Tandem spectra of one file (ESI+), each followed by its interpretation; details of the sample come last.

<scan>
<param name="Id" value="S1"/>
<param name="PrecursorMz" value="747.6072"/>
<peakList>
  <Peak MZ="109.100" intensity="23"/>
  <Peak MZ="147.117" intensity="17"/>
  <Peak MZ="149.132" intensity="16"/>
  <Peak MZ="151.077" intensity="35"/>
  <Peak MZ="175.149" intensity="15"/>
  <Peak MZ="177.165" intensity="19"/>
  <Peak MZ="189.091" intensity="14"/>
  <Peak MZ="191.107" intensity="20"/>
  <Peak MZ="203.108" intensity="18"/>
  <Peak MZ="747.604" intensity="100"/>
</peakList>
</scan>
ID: Fragments with one fitting formula: 147.117 C11H15+. tR 19.6 min.

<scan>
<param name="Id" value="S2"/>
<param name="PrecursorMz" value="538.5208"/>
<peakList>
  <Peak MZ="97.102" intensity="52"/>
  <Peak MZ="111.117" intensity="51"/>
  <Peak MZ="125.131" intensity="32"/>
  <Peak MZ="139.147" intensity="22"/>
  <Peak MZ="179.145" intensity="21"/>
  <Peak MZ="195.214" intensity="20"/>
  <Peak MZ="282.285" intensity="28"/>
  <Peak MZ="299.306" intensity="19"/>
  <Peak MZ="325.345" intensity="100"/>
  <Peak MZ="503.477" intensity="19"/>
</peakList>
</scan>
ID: Best ion formula, uncertain: C34H68NO3+. A better scan would help confirm this. tR 20.0 min.

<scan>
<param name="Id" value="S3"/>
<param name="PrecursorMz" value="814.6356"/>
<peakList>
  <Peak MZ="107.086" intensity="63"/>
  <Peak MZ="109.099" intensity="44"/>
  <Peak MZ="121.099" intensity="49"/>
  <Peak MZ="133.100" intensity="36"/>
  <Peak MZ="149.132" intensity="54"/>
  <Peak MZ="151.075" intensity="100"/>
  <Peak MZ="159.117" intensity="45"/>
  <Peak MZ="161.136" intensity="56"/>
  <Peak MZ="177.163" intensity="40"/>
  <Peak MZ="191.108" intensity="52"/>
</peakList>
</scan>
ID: Fragments with one fitting formula: 159.117 C12H15+. tR 19.7 min.

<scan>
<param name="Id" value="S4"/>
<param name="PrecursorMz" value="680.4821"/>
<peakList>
  <Peak MZ="117.088" intensity="3"/>
  <Peak MZ="165.129" intensity="6"/>
  <Peak MZ="175.133" intensity="6"/>
  <Peak MZ="495.268" intensity="4"/>
  <Peak MZ="551.330" intensity="9"/>
  <Peak MZ="607.391" intensity="31" ion="C38H56O4P+"/>
  <Peak MZ="608.392" intensity="7"/>
  <Peak MZ="663.452" intensity="100" ion="C42H64O4P+"/>
  <Peak MZ="663.544" intensity="4"/>
  <Peak MZ="664.455" intensity="28"/>
</peakList>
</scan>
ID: [M+NH4]+ of C42H63O4P, probably Tris(2,4-di-tert-butylphenyl)phosphate, CC(C)(C)c1ccc(OP(=O)(Oc2ccc(C(C)(C)C)cc2C(C)(C)C)Oc2ccc(C(C)(C)C)cc2C(C)(C)C)c(C(C)(C)C)c1. A better scan would help confirm this. Estimated probability 0.72. tR 19.4 min.
Possible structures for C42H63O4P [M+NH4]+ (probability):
- Tris(2,4-di-tert-butylphenyl)phosphate, CC(C)(C)c1ccc(OP(=O)(Oc2ccc(C(C)(C)C)cc2C(C)(C)C)Oc2ccc(C(C)(C)C)cc2C(C)(C)C)c(C(C)(C)C)c1, p=72%
- something else, p=28%

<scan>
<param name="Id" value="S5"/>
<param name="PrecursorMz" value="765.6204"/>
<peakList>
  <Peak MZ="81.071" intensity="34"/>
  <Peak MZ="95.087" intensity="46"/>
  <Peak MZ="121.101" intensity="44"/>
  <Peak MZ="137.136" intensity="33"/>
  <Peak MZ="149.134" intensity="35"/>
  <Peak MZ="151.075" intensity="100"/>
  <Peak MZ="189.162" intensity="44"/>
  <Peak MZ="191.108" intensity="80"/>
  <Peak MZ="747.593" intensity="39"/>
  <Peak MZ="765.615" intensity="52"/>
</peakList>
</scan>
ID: No annotation. tR 19.9 min.

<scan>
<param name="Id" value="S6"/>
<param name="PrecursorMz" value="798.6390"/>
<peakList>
  <Peak MZ="81.070" intensity="17" ion="C6H9+"/>
  <Peak MZ="95.084" intensity="20" ion="C7H11+"/>
  <Peak MZ="109.101" intensity="25" ion="C8H13+"/>
  <Peak MZ="121.100" intensity="17"/>
  <Peak MZ="135.117" intensity="24"/>
  <Peak MZ="147.116" intensity="19" ion="C11H15+"/>
  <Peak MZ="149.132" intensity="18"/>
  <Peak MZ="151.074" intensity="100" ion="C9H11O2+"/>
  <Peak MZ="163.148" intensity="16" ion="C12H19+"/>
  <Peak MZ="191.106" intensity="27" ion="C12H15O2+"/>
</peakList>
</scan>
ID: Best ion formula, uncertain: C53H84NO4+. Estimated probability 0.65. tR 19.7 min.

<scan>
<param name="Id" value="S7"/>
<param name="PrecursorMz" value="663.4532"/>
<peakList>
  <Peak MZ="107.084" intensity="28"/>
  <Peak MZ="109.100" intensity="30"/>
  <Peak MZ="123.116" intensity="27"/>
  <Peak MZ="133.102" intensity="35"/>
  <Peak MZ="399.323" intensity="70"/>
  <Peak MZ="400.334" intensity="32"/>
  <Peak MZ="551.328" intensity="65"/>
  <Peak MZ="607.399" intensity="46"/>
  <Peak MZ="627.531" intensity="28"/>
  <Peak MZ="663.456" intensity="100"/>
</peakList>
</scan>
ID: Best ion formula, uncertain: C42H64O4P+. A better scan would help confirm this. tR 19.6 min.

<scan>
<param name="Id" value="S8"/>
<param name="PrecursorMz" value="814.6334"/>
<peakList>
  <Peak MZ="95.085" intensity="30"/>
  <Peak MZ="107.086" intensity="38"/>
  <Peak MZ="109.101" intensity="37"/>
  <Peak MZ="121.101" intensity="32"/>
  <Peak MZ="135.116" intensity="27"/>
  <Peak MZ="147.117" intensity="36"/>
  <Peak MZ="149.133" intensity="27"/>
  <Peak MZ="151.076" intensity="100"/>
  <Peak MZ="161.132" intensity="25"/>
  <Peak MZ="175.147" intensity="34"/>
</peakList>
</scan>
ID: Fragments with one fitting formula: 151.076 C9H11O2+, 147.117 C11H15+, 109.101 C8H13+, 95.085 C7H11+. tR 19.7 min.

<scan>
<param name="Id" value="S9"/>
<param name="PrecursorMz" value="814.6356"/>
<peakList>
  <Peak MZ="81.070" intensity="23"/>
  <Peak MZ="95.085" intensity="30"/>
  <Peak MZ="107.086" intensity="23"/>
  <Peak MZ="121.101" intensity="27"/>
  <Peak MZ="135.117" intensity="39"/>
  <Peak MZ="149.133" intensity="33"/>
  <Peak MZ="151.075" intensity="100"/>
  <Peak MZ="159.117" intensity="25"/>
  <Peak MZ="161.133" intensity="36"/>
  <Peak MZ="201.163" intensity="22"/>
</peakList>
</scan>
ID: Fragments with one fitting formula: 159.117 C12H15+, 107.086 C8H11+, 95.085 C7H11+, 81.070 C6H9+. tR 19.4 min.

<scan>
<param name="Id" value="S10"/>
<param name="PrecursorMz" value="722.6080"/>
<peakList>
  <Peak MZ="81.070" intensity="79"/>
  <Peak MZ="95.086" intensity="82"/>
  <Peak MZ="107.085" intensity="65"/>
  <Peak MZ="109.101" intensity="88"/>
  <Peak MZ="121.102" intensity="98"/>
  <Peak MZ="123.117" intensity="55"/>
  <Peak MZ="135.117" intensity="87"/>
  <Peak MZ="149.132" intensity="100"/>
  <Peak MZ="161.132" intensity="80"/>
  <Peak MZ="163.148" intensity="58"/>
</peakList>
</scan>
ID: Fragments with one fitting formula: 163.148 C12H19+, 109.101 C8H13+, 107.085 C8H11+, 95.086 C7H11+, 81.070 C6H9+. tR 20.0 min.

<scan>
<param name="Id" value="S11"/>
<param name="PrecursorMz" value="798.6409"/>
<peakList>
  <Peak MZ="121.100" intensity="35"/>
  <Peak MZ="133.102" intensity="21"/>
  <Peak MZ="135.117" intensity="27"/>
  <Peak MZ="147.117" intensity="39" ion="C11H15+"/>
  <Peak MZ="149.134" intensity="35"/>
  <Peak MZ="151.076" intensity="100" ion="C9H11O2+"/>
  <Peak MZ="161.132" intensity="31"/>
  <Peak MZ="163.148" intensity="21" ion="C12H19+"/>
  <Peak MZ="191.107" intensity="34"/>
  <Peak MZ="203.181" intensity="25"/>
</peakList>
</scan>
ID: Best ion formula, uncertain: C53H84NO4+. Estimated probability 0.65. tR 20.0 min.

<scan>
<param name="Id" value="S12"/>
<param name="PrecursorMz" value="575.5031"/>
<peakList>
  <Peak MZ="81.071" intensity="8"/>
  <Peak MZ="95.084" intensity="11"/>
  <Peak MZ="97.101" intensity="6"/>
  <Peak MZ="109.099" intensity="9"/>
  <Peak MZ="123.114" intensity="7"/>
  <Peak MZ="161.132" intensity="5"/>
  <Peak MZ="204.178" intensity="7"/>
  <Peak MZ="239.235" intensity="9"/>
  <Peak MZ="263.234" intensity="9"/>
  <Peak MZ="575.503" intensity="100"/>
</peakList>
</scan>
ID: Best ion formula, uncertain: C37H67O4+. tR 19.6 min.

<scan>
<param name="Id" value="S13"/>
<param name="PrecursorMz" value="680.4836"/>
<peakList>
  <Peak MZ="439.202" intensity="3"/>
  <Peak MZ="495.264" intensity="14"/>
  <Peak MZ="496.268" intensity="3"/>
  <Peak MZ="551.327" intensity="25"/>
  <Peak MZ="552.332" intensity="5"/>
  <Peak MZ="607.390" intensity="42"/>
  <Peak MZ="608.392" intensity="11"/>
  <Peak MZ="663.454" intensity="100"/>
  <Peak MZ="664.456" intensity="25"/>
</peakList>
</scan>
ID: Tentative formulas, best first: C49H62NO+ (score 0.11, explains 55%). tR 19.5 min.

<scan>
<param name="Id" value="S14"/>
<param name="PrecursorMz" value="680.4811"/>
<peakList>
  <Peak MZ="495.265" intensity="2"/>
  <Peak MZ="551.327" intensity="8" ion="C34H48O4P+"/>
  <Peak MZ="607.391" intensity="27" ion="C38H56O4P+"/>
  <Peak MZ="608.393" intensity="7"/>
  <Peak MZ="663.453" intensity="100" ion="C42H64O4P+"/>
  <Peak MZ="664.455" intensity="25"/>
</peakList>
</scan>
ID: Tentatively Tris(2,4-di-tert-butylphenyl)phosphate, CC(C)(C)c1ccc(OP(=O)(Oc2ccc(C(C)(C)C)cc2C(C)(C)C)Oc2ccc(C(C)(C)C)cc2C(C)(C)C)c(C(C)(C)C)c1 (C42H63O4P, [M+NH4]+). A better scan would help confirm this. Estimated probability 0.68. tR 19.4 min.
Possible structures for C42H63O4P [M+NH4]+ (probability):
- Tris(2,4-di-tert-butylphenyl)phosphate, CC(C)(C)c1ccc(OP(=O)(Oc2ccc(C(C)(C)C)cc2C(C)(C)C)Oc2ccc(C(C)(C)C)cc2C(C)(C)C)c(C(C)(C)C)c1, p=68%
- something else, p=32%

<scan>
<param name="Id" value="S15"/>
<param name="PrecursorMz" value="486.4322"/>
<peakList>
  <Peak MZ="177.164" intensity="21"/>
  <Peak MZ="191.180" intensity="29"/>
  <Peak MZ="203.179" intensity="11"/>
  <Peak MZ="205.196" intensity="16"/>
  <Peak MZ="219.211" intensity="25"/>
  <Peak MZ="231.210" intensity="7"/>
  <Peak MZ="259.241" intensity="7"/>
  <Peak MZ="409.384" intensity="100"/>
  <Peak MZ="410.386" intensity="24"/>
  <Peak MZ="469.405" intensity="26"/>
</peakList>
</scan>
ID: C32H56NO2+; most likely C32H52O2 as [M+NH4]+. No structure assigned. tR 19.4 min.

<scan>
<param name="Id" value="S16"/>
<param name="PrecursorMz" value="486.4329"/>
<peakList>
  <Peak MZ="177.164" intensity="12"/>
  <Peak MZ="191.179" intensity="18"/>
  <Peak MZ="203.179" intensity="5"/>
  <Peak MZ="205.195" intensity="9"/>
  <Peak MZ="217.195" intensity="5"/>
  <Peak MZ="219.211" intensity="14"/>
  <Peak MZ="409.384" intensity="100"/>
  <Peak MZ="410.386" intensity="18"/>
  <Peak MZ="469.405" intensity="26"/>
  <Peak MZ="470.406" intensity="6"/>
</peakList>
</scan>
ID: C32H56NO2+; most likely C32H52O2 as [M+NH4]+. No structure assigned. tR 19.4 min.

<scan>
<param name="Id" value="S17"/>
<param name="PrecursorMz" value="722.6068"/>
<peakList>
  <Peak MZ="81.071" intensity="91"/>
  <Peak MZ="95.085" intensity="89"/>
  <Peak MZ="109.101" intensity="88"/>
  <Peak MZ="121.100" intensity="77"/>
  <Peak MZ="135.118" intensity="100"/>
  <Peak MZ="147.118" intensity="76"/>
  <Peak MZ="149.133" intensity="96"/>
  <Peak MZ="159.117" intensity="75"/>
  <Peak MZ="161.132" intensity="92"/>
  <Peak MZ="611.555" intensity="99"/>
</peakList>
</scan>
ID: Fragments with one fitting formula: 109.101 C8H13+, 95.085 C7H11+. tR 19.9 min.

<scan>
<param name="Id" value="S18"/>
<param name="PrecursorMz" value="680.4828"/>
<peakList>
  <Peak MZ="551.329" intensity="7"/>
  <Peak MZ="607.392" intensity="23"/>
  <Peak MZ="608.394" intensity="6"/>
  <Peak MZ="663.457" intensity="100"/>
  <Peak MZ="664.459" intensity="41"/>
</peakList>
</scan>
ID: Best ion formula, uncertain: C42H67NO4P+. A better scan would help confirm this. tR 19.5 min.

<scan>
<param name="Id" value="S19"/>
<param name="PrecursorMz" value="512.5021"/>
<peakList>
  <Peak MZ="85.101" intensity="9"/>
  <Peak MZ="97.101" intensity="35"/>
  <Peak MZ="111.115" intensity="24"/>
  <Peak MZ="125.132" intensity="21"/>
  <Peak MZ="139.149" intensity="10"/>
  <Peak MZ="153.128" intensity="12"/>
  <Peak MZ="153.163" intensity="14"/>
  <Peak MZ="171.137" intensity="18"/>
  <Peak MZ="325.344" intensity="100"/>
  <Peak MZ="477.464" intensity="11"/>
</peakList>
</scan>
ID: C32H66NO3+; most likely C32H62O3 as [M+NH4]+. No structure assigned. tR 19.7 min.

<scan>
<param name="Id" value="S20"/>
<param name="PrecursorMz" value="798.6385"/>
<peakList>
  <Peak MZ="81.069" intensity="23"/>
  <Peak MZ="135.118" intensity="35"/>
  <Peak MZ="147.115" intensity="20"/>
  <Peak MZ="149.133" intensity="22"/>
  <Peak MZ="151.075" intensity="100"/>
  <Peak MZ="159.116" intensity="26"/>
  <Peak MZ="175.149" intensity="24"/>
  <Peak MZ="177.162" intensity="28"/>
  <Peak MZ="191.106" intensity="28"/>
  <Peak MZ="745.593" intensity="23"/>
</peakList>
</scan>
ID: Fragments with one fitting formula: 159.116 C12H15+, 81.069 C6H9+. tR 19.4 min.

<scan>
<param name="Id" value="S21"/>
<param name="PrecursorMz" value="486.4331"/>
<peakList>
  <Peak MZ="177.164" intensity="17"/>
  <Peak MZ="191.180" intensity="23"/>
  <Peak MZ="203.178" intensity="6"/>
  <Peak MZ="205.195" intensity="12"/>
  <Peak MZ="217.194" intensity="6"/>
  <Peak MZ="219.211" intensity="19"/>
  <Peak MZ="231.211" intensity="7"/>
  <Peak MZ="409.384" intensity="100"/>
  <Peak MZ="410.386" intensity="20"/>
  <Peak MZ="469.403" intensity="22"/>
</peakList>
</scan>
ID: Tentative formulas, best first: C29H60NO2S+ (score 0.14, explains 71%). tR 19.4 min.

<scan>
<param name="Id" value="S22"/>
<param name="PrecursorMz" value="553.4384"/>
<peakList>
  <Peak MZ="119.085" intensity="49" ion="C9H11+"/>
  <Peak MZ="177.164" intensity="67" ion="C13H21+"/>
  <Peak MZ="203.179" intensity="52" ion="C15H23+"/>
  <Peak MZ="205.159" intensity="54" ion="C14H21O+"/>
  <Peak MZ="243.211" intensity="46"/>
  <Peak MZ="269.227" intensity="49" ion="C20H29+"/>
  <Peak MZ="335.272" intensity="57" ion="C25H35+"/>
  <Peak MZ="336.244" intensity="42" ion="C24H32O+•"/>
  <Peak MZ="472.370" intensity="55" ion="C34H48O+•"/>
  <Peak MZ="553.438" intensity="100" ion="C40H57O+ (precursor)"/>
</peakList>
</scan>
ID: C40H57O+; most likely C40H56O as [M+H]+. No structure assigned. Estimated probability 0.86. tR 19.9 min.
Possible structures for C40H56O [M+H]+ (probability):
- beta-Cryptoxanthin, CC(C=CC=C(C)C=CC1=C(C)CCCC1(C)C)=CC=CC=C(C)C=CC=C(C)C=CC1=C(C)CC(O)CC1(C)C, p=8%
- Mutatochrome, CC(C=CC=C(C)C=CC1=C(C)CCCC1(C)C)=CC=CC=C(C)C=CC=C(C)C1C=C2C(C)(C)CCCC2(C)O1, p=5%
- beta-carotene 5,6-epoxide, CC(C=CC=C(C)C=CC1=C(C)CCCC1(C)C)=CC=CC=C(C)C=CC=C(C)C=CC12OC1(C)CCCC2(C)C, p=4%
- something else, p=83%

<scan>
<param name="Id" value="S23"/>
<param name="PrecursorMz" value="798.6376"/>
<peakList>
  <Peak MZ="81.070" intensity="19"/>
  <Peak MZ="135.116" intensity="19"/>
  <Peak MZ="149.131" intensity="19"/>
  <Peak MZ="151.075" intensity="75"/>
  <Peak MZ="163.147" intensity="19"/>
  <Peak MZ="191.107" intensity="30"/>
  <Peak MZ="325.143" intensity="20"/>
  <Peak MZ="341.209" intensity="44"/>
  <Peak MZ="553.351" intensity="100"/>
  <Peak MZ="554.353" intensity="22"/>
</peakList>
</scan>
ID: Not annotated. tR 19.6 min.

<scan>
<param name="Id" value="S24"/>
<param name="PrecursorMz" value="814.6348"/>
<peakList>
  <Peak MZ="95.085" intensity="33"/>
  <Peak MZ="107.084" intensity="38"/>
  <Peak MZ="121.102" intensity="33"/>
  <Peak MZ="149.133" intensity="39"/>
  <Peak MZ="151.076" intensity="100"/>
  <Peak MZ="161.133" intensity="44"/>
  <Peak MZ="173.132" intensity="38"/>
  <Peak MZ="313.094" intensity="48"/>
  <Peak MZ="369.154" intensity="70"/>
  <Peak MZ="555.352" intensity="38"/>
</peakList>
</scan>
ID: Fragments with one fitting formula: 173.132 C13H17+, 95.085 C7H11+. tR 19.9 min.

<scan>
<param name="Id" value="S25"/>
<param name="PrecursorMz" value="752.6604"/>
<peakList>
  <Peak MZ="85.101" intensity="27" ion="C6H13+"/>
  <Peak MZ="113.133" intensity="21" ion="C8H17+"/>
  <Peak MZ="117.090" intensity="42" ion="C6H13O2+"/>
  <Peak MZ="141.164" intensity="18" ion="C10H21+"/>
  <Peak MZ="175.135" intensity="19" ion="C12H17N+•"/>
  <Peak MZ="253.288" intensity="40" ion="C18H37+"/>
  <Peak MZ="311.330" intensity="85" ion="C21H43O+"/>
  <Peak MZ="369.372" intensity="86" ion="C24H49O2+"/>
  <Peak MZ="735.624" intensity="26"/>
  <Peak MZ="752.662" intensity="100" ion="C42H90NO9+ (precursor)"/>
</peakList>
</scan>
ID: Best ion formula, uncertain: C42H90NO9+. Class: Organooxygen compounds. Estimated probability 0.85. tR 20.0 min.

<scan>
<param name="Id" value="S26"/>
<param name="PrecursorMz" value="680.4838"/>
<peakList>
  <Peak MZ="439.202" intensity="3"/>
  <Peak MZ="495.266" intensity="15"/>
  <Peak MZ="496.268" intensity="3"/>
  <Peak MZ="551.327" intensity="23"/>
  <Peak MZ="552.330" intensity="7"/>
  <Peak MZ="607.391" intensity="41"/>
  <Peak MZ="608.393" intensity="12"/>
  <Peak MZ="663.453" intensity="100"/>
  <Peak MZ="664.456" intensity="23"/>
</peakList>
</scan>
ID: Tentative formulas, best first: C49H62NO+ (score 0.11, explains 51%). tR 19.5 min.

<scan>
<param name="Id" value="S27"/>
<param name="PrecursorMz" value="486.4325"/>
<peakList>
  <Peak MZ="177.164" intensity="27" ion="C13H21+"/>
  <Peak MZ="191.180" intensity="38" ion="C14H23+"/>
  <Peak MZ="203.180" intensity="11"/>
  <Peak MZ="205.195" intensity="18" ion="C15H25+"/>
  <Peak MZ="217.195" intensity="9" ion="C16H25+"/>
  <Peak MZ="219.211" intensity="29" ion="C16H27+"/>
  <Peak MZ="231.211" intensity="10" ion="C17H27+"/>
  <Peak MZ="409.384" intensity="100"/>
  <Peak MZ="410.386" intensity="22"/>
  <Peak MZ="469.403" intensity="22" ion="C32H53O2+"/>
</peakList>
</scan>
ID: C32H56NO2+; most likely C32H52O2 as [M+NH4]+. No structure assigned. Class: Prenol lipids. Estimated probability 0.94. tR 19.4 min.
Possible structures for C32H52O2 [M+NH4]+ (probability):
- lupeol acetate, C=C(C)C1CCC2(C)CCC3(C)C(CCC4C5(C)CCC(OC(C)=O)C(C)(C)C5CCC43C)C12, p=19%
- taraxasterol acetate, C=C1CCC2(C)CCC3(C)C(CCC4C5(C)CCC(OC(C)=O)C(C)(C)C5CCC43C)C2C1C, p=12%
- Germanicol acetate, CC(=O)OC1CCC2(C)C(CCC3(C)C2CCC2C4=CC(C)(C)CCC4(C)CCC23C)C1(C)C, p=9%
- something else, p=60%

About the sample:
Species: Euphorbia hirta
Mass spectrometer: Maxis II q-TOF
Preparation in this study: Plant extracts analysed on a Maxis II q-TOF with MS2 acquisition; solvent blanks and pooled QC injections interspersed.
Dataset: Various plant parts
